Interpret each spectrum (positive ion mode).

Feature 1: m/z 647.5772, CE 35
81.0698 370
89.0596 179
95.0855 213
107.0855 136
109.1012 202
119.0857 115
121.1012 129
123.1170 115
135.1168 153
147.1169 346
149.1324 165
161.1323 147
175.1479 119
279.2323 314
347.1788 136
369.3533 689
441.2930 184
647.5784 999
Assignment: A weak lead: CE 18:3, C45H74O2, [M+H]+. RT 634 s.
Peaks: 647.5784 precursor; 369.3533 C27H45+; 279.2323 C18H31O2+; 175.1479 C13H19+; 161.1323 C12H17+; 149.1324 C11H17+; 147.1169 C11H15+; 123.1170 C9H15+; 119.0857 C9H11+; 109.1012 C8H13+; 107.0855 C8H11+; 95.0855 C7H11+; 81.0698 C6H9+

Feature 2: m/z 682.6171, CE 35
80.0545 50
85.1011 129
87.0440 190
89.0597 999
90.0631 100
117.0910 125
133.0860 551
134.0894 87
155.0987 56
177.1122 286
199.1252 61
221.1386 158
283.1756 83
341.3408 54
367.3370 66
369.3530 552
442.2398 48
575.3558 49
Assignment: Likely the lipid CE 18:2;O (C45H76O3, [M+NH4]+). RT 635 s.
Peaks: 369.3530 C27H45+; 367.3370 C27H43+; 341.3408 C22H45O2+; 117.0910 C6H13O2+; 87.0440 C4H7O2+; 85.1011 C6H13+

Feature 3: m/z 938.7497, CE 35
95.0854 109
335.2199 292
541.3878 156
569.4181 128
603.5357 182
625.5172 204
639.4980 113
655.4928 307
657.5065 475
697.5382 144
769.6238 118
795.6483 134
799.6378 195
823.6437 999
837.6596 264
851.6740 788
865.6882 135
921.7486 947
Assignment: Best ion formula, uncertain: C57H102NaO8+. RT 637 s.

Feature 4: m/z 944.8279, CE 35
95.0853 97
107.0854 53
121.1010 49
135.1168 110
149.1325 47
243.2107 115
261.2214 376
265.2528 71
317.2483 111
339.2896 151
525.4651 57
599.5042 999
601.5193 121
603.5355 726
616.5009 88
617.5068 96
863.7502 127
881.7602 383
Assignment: C59H110NO7+; most likely C59H106O7 as [M+NH4]+. No structure assigned. Likely class: Glycerolipids. RT 636 s.
Peaks: 881.7602 C57H101O6+ (loss of C2H9NO); 863.7502 C57H99O5+ (loss of C2H11NO2); 603.5355 C39H71O4+; 601.5193 C39H69O4+; 599.5042 C39H67O4+; 525.4651 C36H61O2+; 339.2896 C21H39O3+; 317.2483 C21H33O2+; 265.2528 C18H33O+; 261.2214 C18H29O+; 243.2107 C18H27+; 149.1325 C11H17+; 107.0854 C8H11+; 95.0853 C7H11+

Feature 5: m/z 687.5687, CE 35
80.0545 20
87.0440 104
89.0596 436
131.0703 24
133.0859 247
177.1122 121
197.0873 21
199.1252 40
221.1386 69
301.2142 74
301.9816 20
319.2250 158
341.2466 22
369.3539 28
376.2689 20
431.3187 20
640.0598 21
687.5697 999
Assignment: Best ion formula, uncertain: C45H76NaO3+. The spectrum may be mixed. RT 635 s.
Peaks: 687.5697 precursor; 319.2250 C18H32NaO3+; 301.2142 C18H30NaO2+; 131.0703 C6H11O3+; 87.0440 C4H7O2+

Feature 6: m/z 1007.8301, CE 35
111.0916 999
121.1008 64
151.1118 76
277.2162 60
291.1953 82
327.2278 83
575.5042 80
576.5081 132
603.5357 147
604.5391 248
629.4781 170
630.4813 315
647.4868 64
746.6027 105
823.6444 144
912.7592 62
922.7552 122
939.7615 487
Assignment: Small ions: 151.1118 C10H15O+, 111.0916 C6H11N2+. RT 638 s.

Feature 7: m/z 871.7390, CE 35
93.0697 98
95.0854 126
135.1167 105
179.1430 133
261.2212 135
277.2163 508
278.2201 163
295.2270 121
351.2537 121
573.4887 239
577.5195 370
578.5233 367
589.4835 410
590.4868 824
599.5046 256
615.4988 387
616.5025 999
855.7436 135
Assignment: Best ion formula, uncertain: C55H99O7+. Likely class: Glycerolipids. RT 637 s.
Peaks: 615.4988 C39H67O5+; 599.5046 C39H67O4+; 589.4835 C37H65O5+; 577.5195 C37H69O4+; 573.4887 C37H65O4+; 351.2537 C21H35O4+; 295.2270 C18H31O3+; 277.2163 C18H29O2+; 261.2212 C18H29O+; 179.1430 C12H19O+; 95.0854 C7H11+; 93.0697 C7H9+

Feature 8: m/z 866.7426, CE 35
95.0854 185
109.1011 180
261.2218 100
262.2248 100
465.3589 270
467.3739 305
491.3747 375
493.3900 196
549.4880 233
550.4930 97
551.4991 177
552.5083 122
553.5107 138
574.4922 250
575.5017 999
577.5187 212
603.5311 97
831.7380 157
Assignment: Small ions: 109.1011 C8H13+, 95.0854 C7H11+. The spectrum may be mixed. RT 635 s.

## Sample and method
Sample origin: Homo sapiens
Acquired on: Obitrap ID-X Tribrid
Material: tibial bone
Method: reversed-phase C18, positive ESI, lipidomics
Time: 2-10 days (fresh, pre-placement)
Clinical group: deceased body donor
Decomposition stage: Fresh
Study: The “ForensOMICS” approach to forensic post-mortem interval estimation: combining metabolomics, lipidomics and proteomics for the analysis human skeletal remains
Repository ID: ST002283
